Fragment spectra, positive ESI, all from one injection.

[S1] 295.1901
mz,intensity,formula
57.070,24,
85.028,74,C4H5O2+
101.022,69,C4H5O3+
133.100,32,
139.112,59,C9H15O+
149.023,35,C8H5O3+
161.095,27,
165.054,45,C9H9O3+
175.111,120,C12H15O+
193.122,150,C12H17O2+
195.176,32,
203.107,54,
213.059,30,
221.117,793,C13H17O3+ (C4H10O lost)
231.211,29,
239.128,200,C13H19O4+ (C4H8 lost)
249.187,24,
254.084,88,
267.196,25,
277.181,40,C17H25O3+ (H2O lost)
277.217,86,
295.189,999,C17H27O4+ precursor
Which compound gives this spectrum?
Likely formula C17H26O4 ([M+H]+, ion C17H27O4+). (p = 0.89). RT = 466 s

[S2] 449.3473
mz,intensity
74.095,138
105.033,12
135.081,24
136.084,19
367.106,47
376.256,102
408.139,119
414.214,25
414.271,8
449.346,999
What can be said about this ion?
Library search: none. No confident formula. Small ions: 135.081 C9H11O+, 74.095 C4H12N+. RT = 457 s

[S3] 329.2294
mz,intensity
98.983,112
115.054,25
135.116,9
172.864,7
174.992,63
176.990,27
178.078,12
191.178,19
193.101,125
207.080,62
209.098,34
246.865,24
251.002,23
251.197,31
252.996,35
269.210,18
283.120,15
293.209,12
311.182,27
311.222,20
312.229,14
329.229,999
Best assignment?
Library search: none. No confident formula. Small ions: 115.054 C9H7+. RT = 467 s

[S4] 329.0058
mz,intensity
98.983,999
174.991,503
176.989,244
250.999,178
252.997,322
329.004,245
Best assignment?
Ion formula probably C9H19Cl3O4P+. The selected precursor is its M+2 isotope peak. (p = 0.69). RT = 452 s

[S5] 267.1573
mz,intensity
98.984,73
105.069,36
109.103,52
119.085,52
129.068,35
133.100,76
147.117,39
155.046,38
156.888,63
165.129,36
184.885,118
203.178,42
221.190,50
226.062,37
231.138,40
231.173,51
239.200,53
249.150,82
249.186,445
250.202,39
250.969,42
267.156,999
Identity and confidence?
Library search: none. No confident formula. Small ions: 119.085 C9H11+. RT = 448 s

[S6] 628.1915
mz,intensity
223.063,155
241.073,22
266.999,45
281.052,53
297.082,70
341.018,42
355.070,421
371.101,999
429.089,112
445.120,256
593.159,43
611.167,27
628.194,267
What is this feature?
Likely siloxane background ion. (p = 0.95). RT = 479 s

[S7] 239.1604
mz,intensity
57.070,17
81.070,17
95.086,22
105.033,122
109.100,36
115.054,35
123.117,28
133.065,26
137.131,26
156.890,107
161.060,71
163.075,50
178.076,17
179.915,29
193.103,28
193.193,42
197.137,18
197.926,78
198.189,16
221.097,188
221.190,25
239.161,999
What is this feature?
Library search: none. No confident formula. Small ions: 95.086 C7H11+, 57.070 C4H9+. RT = 476 s

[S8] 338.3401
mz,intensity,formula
69.069,12,C5H9+
83.085,18,C6H11+
95.085,14,C7H11+
97.101,18,C7H13+
109.101,18,C8H13+
111.116,16,C8H15+
114.090,15,
121.100,17,C9H13+
123.116,11,C9H15+
128.106,13,C7H14NO+
135.117,28,C10H15+
139.111,9,C9H15O+
149.132,20,C11H17+
156.138,10,C9H18NO+
163.148,13,C12H19+
240.230,10,C15H30NO+ (C7H14 lost)
281.051,225,
282.278,16,C18H36NO+ (C4H8 lost)
297.083,36,
303.305,100,C22H39+ (H2O + NH3 lost)
321.315,186,C22H41O+ (NH3 lost)
338.342,999,C22H44NO+ precursor
What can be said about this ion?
Composition C22H44NO+; not identified further. (p = 0.99). RT = 477 s

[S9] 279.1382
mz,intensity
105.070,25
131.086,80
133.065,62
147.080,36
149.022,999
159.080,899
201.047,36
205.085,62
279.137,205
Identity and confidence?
Ion formula probably C19H19O2+. The call may need more than this one scan. RT = 456 s

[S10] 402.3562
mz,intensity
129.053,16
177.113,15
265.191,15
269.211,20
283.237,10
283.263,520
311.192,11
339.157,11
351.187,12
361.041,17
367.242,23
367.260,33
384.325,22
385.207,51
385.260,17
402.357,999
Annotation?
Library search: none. Ranked ion formulas (unconfirmed): C23H48NO4+, score 0.20. RT = 467 s

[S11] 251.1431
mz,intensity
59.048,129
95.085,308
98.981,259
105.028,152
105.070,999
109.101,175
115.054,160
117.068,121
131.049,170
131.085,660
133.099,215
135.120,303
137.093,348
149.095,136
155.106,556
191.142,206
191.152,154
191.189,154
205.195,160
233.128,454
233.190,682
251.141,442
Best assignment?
Ion formula probably C18H19O+. RT = 456 s

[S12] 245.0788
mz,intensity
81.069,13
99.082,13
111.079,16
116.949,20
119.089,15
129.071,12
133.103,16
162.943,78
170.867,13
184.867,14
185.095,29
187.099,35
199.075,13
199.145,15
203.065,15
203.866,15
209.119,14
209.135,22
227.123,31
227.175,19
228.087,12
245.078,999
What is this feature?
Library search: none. No confident formula. Small ions: 129.071 C10H9+, 81.069 C6H9+. RT = 447 s

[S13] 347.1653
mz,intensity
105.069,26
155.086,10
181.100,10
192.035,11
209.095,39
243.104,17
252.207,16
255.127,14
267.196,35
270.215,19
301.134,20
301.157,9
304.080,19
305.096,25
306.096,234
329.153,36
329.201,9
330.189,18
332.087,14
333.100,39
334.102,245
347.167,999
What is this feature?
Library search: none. No confident formula. Mass differences fit H2O to 329.153. Small ions: 105.069 C8H9+. RT = 474 s

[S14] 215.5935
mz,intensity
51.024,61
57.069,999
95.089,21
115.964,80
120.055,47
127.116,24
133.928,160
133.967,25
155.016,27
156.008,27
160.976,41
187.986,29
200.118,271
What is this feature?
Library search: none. No confident formula. RT = 456 s

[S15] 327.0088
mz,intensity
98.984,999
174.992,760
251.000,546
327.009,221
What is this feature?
Ion formula probably C9H19Cl3O4P+. (p = 0.80). RT = 451 s.
Ranked candidates for C9H18Cl3O4P [M+H]+: Tris(2-chloropropyl) phosphate, CC(Cl)COP(=O)(OCC(C)Cl)OCC(C)Cl, p=39% | Tris(1-chloro-2-propyl)phosphate, CC(CCl)OP(=O)(OC(C)CCl)OC(C)CCl, p=17% | bis(1-chloropropan-2-yl) 2-chloropropyl phosphate, CC(Cl)COP(=O)(OC(C)CCl)OC(C)CCl, p=6% | 1-chloropropan-2-yl bis(2-chloropropyl) phosphate, CC(Cl)COP(=O)(OCC(C)Cl)OC(C)CCl, p=4% | Tris(3-chloropropyl) phosphate, O=P(OCCCCl)(OCCCCl)OCCCCl, p=4% | something else, p=30%

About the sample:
Species: Escherichia coli
Instrument: TripleTOF 6600
Sample: time: 24 h (stationary phase); strain: W3110
Title: Multi-omics of E coli W3110 microbeMASST submission
Accession: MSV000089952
